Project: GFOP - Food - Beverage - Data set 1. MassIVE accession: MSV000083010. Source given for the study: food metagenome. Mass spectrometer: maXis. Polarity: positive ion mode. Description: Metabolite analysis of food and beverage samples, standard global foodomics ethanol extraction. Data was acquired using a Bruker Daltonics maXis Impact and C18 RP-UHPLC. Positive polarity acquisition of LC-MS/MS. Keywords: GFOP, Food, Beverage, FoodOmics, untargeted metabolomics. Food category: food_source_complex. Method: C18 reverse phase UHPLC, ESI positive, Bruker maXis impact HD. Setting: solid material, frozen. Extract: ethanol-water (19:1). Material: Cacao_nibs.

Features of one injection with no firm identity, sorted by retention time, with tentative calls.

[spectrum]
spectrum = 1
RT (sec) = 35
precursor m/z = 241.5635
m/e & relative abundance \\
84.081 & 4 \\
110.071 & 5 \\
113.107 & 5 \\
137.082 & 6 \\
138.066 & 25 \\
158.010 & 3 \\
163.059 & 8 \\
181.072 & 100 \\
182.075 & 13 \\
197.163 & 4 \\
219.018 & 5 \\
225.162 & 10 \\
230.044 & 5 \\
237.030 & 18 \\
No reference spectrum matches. No confident formula.

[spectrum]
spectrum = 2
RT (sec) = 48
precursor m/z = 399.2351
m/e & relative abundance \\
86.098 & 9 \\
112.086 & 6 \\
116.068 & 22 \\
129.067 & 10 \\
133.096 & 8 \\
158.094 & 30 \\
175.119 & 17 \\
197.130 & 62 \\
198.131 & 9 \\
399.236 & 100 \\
The ion is C17H31N6O5+. This scan alone may not settle the call.

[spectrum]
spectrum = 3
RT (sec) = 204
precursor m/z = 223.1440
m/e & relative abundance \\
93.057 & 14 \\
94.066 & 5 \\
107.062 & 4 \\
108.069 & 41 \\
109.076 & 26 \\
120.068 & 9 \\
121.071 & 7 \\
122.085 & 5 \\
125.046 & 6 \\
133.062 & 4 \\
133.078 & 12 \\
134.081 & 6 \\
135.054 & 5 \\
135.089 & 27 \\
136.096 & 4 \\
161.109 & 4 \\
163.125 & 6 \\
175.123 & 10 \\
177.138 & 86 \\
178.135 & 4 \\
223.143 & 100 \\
The ion is C12H19N2O2+. Likely class: Carboxylic acids and derivatives. This scan alone may not settle the call. (p = 0.97).
Peak assignments: 223.143 precursor | 177.138 C11H17N2+ (CH2O2 lost) | 175.123 C11H15N2+ (CH4O2 lost) | 135.054 C7H7N2O+ (C5H12O lost) | 109.076 C6H9N2+ | 108.069 C6H8N2+• | 93.057 C6H7N+•

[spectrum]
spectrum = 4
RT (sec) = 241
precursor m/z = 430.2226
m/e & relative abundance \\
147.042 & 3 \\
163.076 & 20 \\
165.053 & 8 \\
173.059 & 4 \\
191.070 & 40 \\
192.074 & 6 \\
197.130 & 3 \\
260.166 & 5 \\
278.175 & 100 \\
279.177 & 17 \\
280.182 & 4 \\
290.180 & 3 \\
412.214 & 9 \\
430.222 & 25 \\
Ion C24H32NO6+, likely [M+H]+ of C24H31NO6; structure open. (p = 0.82).
Peak assignments: 430.222 precursor | 278.175 C16H24NO3+ | 191.070 C11H11O3+ | 173.059 C11H9O2+ | 163.076 C10H11O2+

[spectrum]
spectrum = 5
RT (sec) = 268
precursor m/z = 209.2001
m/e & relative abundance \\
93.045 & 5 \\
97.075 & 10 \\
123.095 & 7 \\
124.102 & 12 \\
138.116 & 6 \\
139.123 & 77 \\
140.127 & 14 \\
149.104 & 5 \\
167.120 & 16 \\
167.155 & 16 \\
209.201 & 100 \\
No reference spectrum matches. No confident formula. Small ions: 139.123 C8H15N2+.

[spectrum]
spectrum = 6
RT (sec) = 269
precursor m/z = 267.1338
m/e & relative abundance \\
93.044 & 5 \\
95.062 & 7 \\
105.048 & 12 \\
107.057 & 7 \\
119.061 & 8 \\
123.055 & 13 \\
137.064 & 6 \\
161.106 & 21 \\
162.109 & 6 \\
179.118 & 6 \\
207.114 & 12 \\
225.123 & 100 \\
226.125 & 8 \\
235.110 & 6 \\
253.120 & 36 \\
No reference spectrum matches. No confident formula. Neutral losses: C2H2O to 225.123. Small ions: 123.055 C6H7N2O+.

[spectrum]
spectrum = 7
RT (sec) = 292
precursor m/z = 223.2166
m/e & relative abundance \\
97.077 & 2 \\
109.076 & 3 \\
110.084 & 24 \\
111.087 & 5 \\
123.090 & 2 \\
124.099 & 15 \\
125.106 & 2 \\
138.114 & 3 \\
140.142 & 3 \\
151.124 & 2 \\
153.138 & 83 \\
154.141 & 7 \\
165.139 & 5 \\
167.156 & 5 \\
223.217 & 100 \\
Tentative composition C14H27N2+. The call may need more than this one scan. (p = 0.64).
Peak assignments: 223.217 precursor | 165.139 C10H17N2+ (C4H10 lost) | 153.138 C9H17N2+ (C5H10 lost)

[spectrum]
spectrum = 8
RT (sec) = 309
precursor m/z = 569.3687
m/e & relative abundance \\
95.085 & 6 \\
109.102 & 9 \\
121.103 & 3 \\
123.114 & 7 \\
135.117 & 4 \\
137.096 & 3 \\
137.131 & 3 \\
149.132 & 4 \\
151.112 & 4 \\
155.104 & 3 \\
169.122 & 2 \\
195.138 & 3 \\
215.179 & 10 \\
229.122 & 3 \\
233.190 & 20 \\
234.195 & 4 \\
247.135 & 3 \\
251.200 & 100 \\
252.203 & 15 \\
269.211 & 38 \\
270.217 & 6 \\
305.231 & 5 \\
Tentative composition C31H53O9+. This scan alone may not settle the call. (p = 0.90).
Peak assignments: 269.211 C16H29O3+ | 251.200 C16H27O2+ | 233.190 C16H25O+ | 215.179 C16H23+ | 149.132 C11H17+ | 135.117 C10H15+ | 109.102 C8H13+ | 95.085 C7H11+

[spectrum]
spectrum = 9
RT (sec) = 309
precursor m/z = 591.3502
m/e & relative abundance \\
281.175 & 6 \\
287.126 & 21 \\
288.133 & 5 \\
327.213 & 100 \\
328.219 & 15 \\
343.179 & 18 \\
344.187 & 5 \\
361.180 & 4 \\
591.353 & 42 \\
Tentative composition C31H52NaO9+. Another ion of the same compound would help confirm this. (p = 0.88).
Peak assignments: 591.353 precursor | 327.213 C16H32NaO5+ | 287.126 C15H20NaO4+ | 281.175 C16H25O4+

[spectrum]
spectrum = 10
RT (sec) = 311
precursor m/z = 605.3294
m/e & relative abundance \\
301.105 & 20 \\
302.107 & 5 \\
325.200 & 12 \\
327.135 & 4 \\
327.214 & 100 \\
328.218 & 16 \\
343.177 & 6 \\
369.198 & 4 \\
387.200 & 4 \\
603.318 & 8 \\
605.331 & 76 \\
Tentative composition C31H50NaO10+. Another ion of the same compound would help confirm this. (p = 0.72).
Peak assignments: 605.331 precursor | 387.200 C17H32NaO8+ | 327.214 C16H32NaO5+ | 325.200 C18H29O5+ | 301.105 C15H18NaO5+

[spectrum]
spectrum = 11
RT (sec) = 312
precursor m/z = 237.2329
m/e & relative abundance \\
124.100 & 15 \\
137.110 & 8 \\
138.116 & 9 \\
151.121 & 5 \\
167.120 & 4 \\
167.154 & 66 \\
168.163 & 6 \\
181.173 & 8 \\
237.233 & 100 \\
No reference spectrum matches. Ranked ion formulas (unconfirmed): C15H29N2+ 0.44. Small ions: 167.154 C10H19N2+.

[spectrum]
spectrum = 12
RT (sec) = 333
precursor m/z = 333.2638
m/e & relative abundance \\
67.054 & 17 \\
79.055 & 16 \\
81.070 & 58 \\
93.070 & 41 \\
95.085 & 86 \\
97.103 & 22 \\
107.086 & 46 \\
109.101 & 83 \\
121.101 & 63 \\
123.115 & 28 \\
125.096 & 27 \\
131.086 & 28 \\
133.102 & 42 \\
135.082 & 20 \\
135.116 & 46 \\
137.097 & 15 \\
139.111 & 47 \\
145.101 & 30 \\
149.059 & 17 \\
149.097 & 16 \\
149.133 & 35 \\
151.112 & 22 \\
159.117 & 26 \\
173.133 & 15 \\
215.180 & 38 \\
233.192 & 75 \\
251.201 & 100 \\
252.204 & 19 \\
Tentative composition C18H37O5+. (p = 0.82).
Peak assignments: 251.201 C16H27O2+ (C2H10O3 lost) | 215.180 C16H23+ | 173.133 C13H17+ | 159.117 C12H15+ | 151.112 C10H15O+ | 149.133 C11H17+ | 145.101 C11H13+ | 139.111 C9H15O+ | 137.097 C9H13O+ | 135.116 C10H15+ | 131.086 C10H11+ | 125.096 C8H13O+ | 121.101 C9H13+ | 109.101 C8H13+ | 107.086 C8H11+ | 95.085 C7H11+ | 93.070 C7H9+ | 81.070 C6H9+ | 79.055 C6H7+ | 67.054 C5H7+

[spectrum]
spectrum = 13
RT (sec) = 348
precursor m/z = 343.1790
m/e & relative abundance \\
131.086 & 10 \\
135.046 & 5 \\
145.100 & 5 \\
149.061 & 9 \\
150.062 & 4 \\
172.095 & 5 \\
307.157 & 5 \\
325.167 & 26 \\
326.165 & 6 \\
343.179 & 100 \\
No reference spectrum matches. No confident formula. Neutral losses: 2 H2O to 307.157. Small ions: 131.086 C10H11+.

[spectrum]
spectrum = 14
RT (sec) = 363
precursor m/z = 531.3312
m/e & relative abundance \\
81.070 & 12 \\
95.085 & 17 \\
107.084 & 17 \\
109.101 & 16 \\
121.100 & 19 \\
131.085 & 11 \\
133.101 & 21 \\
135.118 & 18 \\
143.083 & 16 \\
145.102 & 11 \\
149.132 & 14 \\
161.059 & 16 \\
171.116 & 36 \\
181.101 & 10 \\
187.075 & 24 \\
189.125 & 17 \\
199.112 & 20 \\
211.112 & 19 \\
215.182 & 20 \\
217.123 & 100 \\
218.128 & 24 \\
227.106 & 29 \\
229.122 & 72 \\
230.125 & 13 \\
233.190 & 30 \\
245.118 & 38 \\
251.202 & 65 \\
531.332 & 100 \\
Tentative composition C31H47O7+. (p = 0.54).
Peak assignments: 531.332 precursor | 245.118 C15H17O3+ | 233.190 C16H25O+ | 229.122 C15H17O2+ | 227.106 C15H15O2+ | 217.123 C14H17O2+ | 211.112 C15H15O+ | 199.112 C14H15O+ | 187.075 C12H11O2+ | 181.101 C14H13+ | 171.116 C13H15+ | 161.059 C10H9O2+ | 149.132 C11H17+ | 145.102 C11H13+ | 133.101 C10H13+ | 131.085 C10H11+ | 121.100 C9H13+ | 109.101 C8H13+ | 95.085 C7H11+ | 81.070 C6H9+

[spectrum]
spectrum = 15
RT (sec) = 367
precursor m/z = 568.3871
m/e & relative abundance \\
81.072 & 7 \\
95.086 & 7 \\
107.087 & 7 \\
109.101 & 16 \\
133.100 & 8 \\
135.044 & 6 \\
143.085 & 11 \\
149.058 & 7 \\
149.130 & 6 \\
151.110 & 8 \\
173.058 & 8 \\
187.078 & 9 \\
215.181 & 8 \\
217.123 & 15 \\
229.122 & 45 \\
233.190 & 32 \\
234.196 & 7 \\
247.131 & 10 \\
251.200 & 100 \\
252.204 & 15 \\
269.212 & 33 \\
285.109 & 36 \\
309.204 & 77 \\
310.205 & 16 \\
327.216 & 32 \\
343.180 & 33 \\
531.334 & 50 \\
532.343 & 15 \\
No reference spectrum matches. No confident formula. Small ions: 143.085 C11H11+, 109.101 C8H13+, 95.086 C7H11+.

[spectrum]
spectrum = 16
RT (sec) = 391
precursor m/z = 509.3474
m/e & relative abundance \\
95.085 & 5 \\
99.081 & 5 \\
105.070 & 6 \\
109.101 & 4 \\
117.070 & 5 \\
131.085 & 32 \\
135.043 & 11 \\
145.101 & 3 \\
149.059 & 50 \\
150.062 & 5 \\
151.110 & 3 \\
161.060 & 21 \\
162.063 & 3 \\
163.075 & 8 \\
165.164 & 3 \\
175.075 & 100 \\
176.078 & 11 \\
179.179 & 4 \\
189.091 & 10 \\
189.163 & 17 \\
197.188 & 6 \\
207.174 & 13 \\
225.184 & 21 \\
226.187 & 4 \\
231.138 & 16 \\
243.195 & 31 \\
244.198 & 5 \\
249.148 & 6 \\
Tentative composition C29H49O7+. (p = 0.87).
Peak assignments: 249.148 C15H21O3+ | 243.195 C14H27O3+ | 231.138 C15H19O2+ | 225.184 C14H25O2+ | 207.174 C14H23O+ | 189.163 C14H21+ | 189.091 C12H13O2+ | 179.179 C13H23+ | 175.075 C11H11O2+ | 163.075 C10H11O2+ | 161.060 C10H9O2+ | 149.059 C9H9O2+ | 135.043 C8H7O2+ | 131.085 C10H11+ | 117.070 C9H9+ | 109.101 C8H13+ | 105.070 C8H9+ | 99.081 C6H11O+ | 95.085 C7H11+

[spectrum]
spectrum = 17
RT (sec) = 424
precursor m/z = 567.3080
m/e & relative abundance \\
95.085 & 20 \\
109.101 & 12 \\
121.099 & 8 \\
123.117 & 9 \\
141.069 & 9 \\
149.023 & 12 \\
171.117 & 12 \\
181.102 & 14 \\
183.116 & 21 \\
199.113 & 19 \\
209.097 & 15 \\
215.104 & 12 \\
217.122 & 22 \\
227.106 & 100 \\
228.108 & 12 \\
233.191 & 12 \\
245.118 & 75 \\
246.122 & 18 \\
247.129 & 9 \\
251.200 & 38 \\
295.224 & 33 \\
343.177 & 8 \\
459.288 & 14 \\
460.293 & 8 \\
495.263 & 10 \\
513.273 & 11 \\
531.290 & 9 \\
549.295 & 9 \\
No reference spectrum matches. No confident formula. Small ions: 171.117 C13H15+, 109.101 C8H13+, 95.085 C7H11+.

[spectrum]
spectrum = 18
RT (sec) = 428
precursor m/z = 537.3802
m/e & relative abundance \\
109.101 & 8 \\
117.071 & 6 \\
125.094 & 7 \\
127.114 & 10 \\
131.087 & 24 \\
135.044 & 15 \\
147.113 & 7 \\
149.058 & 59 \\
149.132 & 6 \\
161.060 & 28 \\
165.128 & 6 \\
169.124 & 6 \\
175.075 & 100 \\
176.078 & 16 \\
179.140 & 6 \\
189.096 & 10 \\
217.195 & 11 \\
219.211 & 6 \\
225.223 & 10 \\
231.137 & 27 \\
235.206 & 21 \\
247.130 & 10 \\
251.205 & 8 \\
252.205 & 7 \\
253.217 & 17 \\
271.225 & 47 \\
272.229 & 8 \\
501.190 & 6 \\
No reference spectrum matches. No confident formula. Small ions: 149.132 C11H17+, 147.113 C6H15N2O2+, 109.101 C8H13+.

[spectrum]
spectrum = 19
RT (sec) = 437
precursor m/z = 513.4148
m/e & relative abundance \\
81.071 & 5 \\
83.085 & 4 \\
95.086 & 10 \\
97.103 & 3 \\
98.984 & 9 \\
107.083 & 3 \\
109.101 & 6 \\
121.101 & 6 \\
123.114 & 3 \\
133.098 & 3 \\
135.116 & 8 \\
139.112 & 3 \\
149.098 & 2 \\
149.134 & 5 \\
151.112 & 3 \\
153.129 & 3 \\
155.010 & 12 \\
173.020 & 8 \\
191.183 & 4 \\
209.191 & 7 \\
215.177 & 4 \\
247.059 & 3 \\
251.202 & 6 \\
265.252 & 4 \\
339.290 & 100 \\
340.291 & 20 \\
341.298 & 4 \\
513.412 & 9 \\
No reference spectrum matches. Ranked ion formulas (unconfirmed): C30H57O6+ 0.38. Small ions: 121.101 C9H13+, 109.101 C8H13+.
